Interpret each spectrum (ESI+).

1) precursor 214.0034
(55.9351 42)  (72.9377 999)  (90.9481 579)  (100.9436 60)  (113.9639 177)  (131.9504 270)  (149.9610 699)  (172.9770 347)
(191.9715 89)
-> Likely inorganic or metal-containing ion.

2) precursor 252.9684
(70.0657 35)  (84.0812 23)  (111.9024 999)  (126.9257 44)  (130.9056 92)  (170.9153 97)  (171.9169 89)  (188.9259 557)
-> Likely inorganic or metal-containing ion.

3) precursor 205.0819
(57.0705 128)[C4H9+]  (65.0392 223)[C5H5+]  (70.0657 999)[C4H8N+]  (85.0289 75)[C4H5O2+]  (93.0338 33)  (97.0288 54)[C5H5O2+]  (101.0087 225)  (113.0712 567)[C5H9N2O+]
(119.0191 257)  (124.0244 108)[C2H6NO5+]  (142.0349 373)  (149.0233 868)  (159.0764 846)[C6H11N2O3+]  (165.0508 82)[C4H9N2O5+]
-> C7H13N2O5+; most likely C7H12N2O5 as [M+H]+. No structure assigned. Likely class: Carboxylic acids and derivatives.
Possible structures for C7H12N2O5 [M+H]+ (probability): 0.11 NC(CCCNC(=O)C(=O)O)C(=O)O (in silico); 0.89 other

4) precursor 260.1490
(56.0501 106)[C3H6N+]  (69.0705 108)[C5H9+]  (72.0449 171)[C3H6NO+]  (81.0340 607)[C5H5O+]  (84.0449 104)[C4H6NO+]  (86.0969 262)[C5H12N+]  (96.0447 110)[C5H6NO+]  (111.0443 61)[C6H7O2+]
(129.0547 161)[C6H9O3+]  (145.0733 513)  (166.1225 113)[C10H16NO+]  (214.1436 999)[C11H20NO3+]
-> Ion formula probably C12H22NO5+.

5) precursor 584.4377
(96.0811 361)[C6H10N+]  (114.0915 844)[C6H12NO+ (piece *C(=O)CCCCCN)]  (127.0390 173)[C6H7O3+]  (165.0909 298)[C10H13O2+]  (209.1647 658)[C12H21N2O+]  (228.1592 999)[C12H22NO3+ (piece *CCCCCC(=O)NCCCCCC(=O)O)]  (245.1857 392)[C12H25N2O3+ (piece *NCCCCCC(=O)NCCCCCC(=O)O)]  (322.2484 575)[C18H32N3O2+]
(341.2431 806)[C18H33N2O4+ (piece *CCCCCC(=O)NCCCCCC(=O)NCCCCCC(=O)O)]  (358.2694 794)[C18H36N3O4+ (piece *NCCCCCC(=O)NCCCCCC(=O)NCCCCCC(=O)O)]  (471.3534 825)[C24H47N4O5+ (piece *NCCCCCC(=O)NCCCCCC(=O)NCCCCCC(=O)NCCCCCC(=O)O)]  (566.4274 554)[C30H56N5O5+]
-> [M+H]+ of C30H57N5O6, probably NCCCCCC(=O)NCCCCCC(=O)NCCCCCC(=O)NCCCCCC(=O)NCCCCCC(=O)O. Likely class: Fatty Acyls.
Possible structures for C30H57N5O6 [M+H]+ (probability): 0.77 NCCCCCC(=O)NCCCCCC(=O)NCCCCCC(=O)NCCCCCC(=O)NCCCCCC(=O)O; 0.23 other

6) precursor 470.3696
(70.0656 25)  (114.0916 173)[C6H12NO+]  (151.1116 22)  (163.0389 24)  (209.1647 118)[C12H21N2O+]  (227.1757 67)[C12H23N2O2+]  (322.2486 97)[C18H32N3O2+]  (435.3326 131)[C24H43N4O3+]
(453.3430 999)[C24H45N4O4+]
-> [M+NH4]+ of C24H44N4O4; best candidate, uncertain: O=C1CCCCCNC(=O)CCCCCNC(=O)CCCCCNC(=O)CCCCCN1.
Possible structures for C24H44N4O4 [M+NH4]+ (probability): 0.61 O=C1CCCCCNC(=O)CCCCCNC(=O)CCCCCNC(=O)CCCCCN1; 0.39 other

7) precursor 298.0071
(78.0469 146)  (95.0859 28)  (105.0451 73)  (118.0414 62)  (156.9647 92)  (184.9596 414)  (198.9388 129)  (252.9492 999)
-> Likely inorganic or metal-containing ion.

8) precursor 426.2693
(55.0549 54)[C4H7+]  (83.0860 72)[C6H11+]  (89.0602 69)[C4H9O2+]  (97.1015 94)[C7H13+]  (125.0962 83)[C8H13O+]  (167.0703 21)  (215.1276 999)[C11H19O4+]  (303.1799 74)
(409.2428 335)[C19H37O9+]
-> C19H40NO9+; most likely C19H36O9 as [M+NH4]+. No structure assigned.
Possible structures for C19H36O9 [M+NH4]+ (probability): 0.16 O=C(O)CCCCCCCC(=O)OCCOCCOCCOCCOCCO (in silico); 0.84 other

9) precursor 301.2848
(57.0711 93)  (60.0456 25)  (67.0554 26)  (69.0711 28)  (71.0867 56)  (81.0710 32)  (85.1023 41)  (95.0866 42)
(109.1014 27)  (183.1744 23)  (240.2320 999)[C15H30NO+]
-> C17H37N2O2+; most likely C17H36N2O2 as [M+H]+. No structure assigned.
Possible structures for C17H36N2O2 [M+H]+ (probability): 0.49 lauramidopropyl dimethylamine oxide, CCCCCCCCCCCC(=O)NCCC[N+](C)(C)[O-]; 0.51 other

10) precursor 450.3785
(57.0706 497)[C4H9+]  (70.0657 999)[C4H8N+]  (86.0969 663)[C5H12N+]  (114.0916 425)[C6H12NO+]  (121.1013 188)[C9H13+]  (190.1436 656)[C9H20NO3+]  (238.2527 303)[C16H32N+]
-> Ion formula probably C24H52NO6+.
Possible structures for C24H51NO6 [M+H]+ (probability): 0.20 CCCCOCCOCCN(CCOCCOCCCC)CCOCCOCCCC; 0.06 CCCCCCCCCCCCN(CCOCCOCCO)CCOCCOCCO; 0.06 CCCCCCN(CCOCCOCCCC)CCOCCOCCOCCOCC; 0.68 other

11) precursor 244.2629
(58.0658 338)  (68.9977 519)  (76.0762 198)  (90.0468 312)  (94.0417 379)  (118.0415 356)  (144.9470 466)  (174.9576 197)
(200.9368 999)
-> Ion formula probably C15H34NO+. Some main peaks are unassigned, so the spectrum may be mixed.

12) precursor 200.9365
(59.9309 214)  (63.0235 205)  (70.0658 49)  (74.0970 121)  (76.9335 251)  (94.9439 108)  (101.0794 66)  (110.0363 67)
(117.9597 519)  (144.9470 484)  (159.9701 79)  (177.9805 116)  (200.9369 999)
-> Likely inorganic or metal-containing ion.

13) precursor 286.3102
(57.0706 318)[C4H9+]  (71.0861 111)[C5H11+]  (86.0969 109)[C5H12N+]  (95.0859 100)[C7H11+]  (109.1013 51)[C8H13+]  (132.1021 70)  (155.1067 186)  (174.1850 29)
(230.2477 999)[C14H32NO+]
-> C18H40NO+; most likely C18H39NO as [M+H]+. No structure assigned.

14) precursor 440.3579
(57.0705 185)[C4H9+]  (85.1016 180)[C6H13+]  (89.0601 893)[C4H9O2+]  (109.1012 66)[C8H13+]  (133.0860 596)[C6H13O3+]  (177.1120 260)[C8H17O4+]  (239.1489 83)[C10H23O6+]  (283.1749 656)[C12H27O7+]
(399.3626 40)  (423.3313 999)[C22H47O7+]
-> [M+NH4]+ of C22H46O7; a weak lead is CCCCCCCCCCOCCOCCOCCOCCOCCOCCO or something close to it. Likely class: Organooxygen compounds.
Possible structures for C22H46O7 [M+NH4]+ (probability): 0.42 CCCCCCCCCCOCCOCCOCCOCCOCCOCCO; 0.05 CCCCCCCCC(C)OCCOCCOCCOCCOCCOCCO (in silico); 0.05 CCCCCC(CCC)COCCOCCOCCOCCOCCOCCO; 0.48 other

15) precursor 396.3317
(57.0705 277)[C4H9+]  (71.0861 237)[C5H11+]  (89.0601 993)[C4H9O2+]  (107.0857 72)[C8H11+]  (119.0857 65)[C9H11+]  (133.0860 681)[C6H13O3+]  (151.0964 102)[C6H15O4+]  (177.1122 133)[C8H17O4+]
(239.1487 999)[C10H23O6+]
-> [M+NH4]+ of C20H42O6; a weak lead is 2-[2-[2-[2-(2-decoxyethoxy)ethoxy]ethoxy]ethoxy]ethanol, CCCCCCCCCCOCCOCCOCCOCCOCCO or something close to it. Likely class: Organooxygen compounds.
Possible structures for C20H42O6 [M+NH4]+ (probability): 0.55 2-[2-[2-[2-(2-decoxyethoxy)ethoxy]ethoxy]ethoxy]ethanol, CCCCCCCCCCOCCOCCOCCOCCOCCO; 0.06 CCCCC(C)CCCCOCCOCCOCCOCCOCCO; 0.04 CCCCCC(CCC)COCCOCCOCCOCCOCCO; 0.35 other

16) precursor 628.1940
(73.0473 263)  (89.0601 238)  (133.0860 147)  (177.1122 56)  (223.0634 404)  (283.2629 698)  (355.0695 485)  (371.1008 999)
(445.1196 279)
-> Likely siloxane background ion.

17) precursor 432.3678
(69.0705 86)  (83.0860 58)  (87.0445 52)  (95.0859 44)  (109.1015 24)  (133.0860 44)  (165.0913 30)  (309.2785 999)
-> Ion formula probably C24H50NO5+. Some main peaks are unassigned, so the spectrum may be mixed.

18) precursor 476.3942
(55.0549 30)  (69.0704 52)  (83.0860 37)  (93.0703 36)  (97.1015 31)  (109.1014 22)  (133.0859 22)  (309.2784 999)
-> Ion formula C26H54NO6+; adduct and structure open. Some main peaks are unassigned, so the spectrum may be mixed.
